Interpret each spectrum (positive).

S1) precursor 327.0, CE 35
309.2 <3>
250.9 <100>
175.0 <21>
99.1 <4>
Reads as inorganic or metal-containing ion. Retention 2172 s.

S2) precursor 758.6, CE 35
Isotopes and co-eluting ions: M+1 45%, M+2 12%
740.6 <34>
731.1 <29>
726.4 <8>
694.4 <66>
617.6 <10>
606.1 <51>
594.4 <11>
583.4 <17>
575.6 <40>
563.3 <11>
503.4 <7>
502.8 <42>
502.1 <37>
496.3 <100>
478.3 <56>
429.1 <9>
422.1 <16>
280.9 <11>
Tentative composition C42H81NO8P+. A better scan would help confirm this. Retention 2125 s.

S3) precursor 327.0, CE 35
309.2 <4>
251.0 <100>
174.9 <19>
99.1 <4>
Reads as inorganic or metal-containing ion. Retention 2170 s.

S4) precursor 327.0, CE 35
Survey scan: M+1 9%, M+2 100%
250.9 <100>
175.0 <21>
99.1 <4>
Reads as inorganic or metal-containing ion. Retention 2176 s.

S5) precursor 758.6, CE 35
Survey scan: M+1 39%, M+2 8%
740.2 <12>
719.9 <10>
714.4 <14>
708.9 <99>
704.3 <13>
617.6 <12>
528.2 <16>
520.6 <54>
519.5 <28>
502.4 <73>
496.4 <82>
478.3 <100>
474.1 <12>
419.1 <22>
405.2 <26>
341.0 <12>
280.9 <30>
Tentative composition C42H81NO8P+. Retention 2133 s.

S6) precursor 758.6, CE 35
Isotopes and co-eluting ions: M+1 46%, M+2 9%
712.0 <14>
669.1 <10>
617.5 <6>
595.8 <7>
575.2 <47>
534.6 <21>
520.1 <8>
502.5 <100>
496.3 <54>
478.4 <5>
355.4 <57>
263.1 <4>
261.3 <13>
Tentative composition C42H81NO8P+. A better scan would help confirm this. Retention 2127 s.

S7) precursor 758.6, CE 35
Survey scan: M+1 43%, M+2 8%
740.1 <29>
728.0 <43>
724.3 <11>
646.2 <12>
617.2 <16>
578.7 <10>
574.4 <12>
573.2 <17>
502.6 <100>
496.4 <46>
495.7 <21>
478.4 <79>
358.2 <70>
Tentative composition C42H81NO8P+. A better scan would help confirm this. Retention 2120 s.

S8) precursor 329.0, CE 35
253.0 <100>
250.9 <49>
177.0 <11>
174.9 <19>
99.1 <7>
Reads as inorganic or metal-containing ion. A better scan would help confirm this. Retention 2171 s.

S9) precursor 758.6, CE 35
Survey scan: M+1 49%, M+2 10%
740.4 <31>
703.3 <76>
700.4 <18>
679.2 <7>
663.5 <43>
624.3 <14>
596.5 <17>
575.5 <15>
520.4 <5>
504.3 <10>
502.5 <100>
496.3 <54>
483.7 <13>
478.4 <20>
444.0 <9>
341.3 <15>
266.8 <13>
A weak lead: PC 34:2, C42H80NO8P, [M+H]+. Retention 2164 s.

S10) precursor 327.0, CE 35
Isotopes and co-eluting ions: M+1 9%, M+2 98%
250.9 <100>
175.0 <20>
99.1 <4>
Reads as inorganic or metal-containing ion. Retention 2173 s.

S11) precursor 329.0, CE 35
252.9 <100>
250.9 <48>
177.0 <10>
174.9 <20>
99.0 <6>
Reads as inorganic or metal-containing ion. Retention 2173 s.

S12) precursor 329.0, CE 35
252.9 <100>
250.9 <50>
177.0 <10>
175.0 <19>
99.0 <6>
Reads as inorganic or metal-containing ion. A better scan would help confirm this. Retention 2170 s.

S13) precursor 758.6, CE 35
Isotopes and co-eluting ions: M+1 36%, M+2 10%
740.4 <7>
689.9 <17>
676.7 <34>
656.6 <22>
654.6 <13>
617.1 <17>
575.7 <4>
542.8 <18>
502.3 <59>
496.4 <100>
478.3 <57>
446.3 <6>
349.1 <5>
Tentative composition C42H81NO8P+. A better scan would help confirm this. Retention 2123 s.

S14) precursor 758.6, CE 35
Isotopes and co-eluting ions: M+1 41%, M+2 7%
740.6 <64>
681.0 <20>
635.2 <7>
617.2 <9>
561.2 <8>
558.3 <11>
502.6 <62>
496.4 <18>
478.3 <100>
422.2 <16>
A weak lead: PC 34:2, C42H80NO8P, [M+H]+. Retention 2145 s.

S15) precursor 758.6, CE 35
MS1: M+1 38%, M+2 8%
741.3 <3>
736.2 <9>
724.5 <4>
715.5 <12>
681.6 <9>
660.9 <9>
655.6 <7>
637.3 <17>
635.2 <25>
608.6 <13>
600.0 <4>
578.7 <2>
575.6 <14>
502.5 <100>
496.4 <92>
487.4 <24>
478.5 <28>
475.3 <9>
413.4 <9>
Tentative composition C42H81NO8P+. A better scan would help confirm this. Retention 2121 s.

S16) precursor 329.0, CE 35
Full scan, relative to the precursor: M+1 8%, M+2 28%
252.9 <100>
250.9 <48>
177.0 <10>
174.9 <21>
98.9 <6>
Reads as inorganic or metal-containing ion. A better scan would help confirm this. Retention 2176 s.

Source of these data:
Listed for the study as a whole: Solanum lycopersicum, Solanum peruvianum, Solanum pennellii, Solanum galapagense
Acquired on: LTQ-FT (Thermo Fisher Scientific)
Sample metadata: tissue: fruit; organism: Solanum pimpinellifolium; cultivar: LA1589
Project: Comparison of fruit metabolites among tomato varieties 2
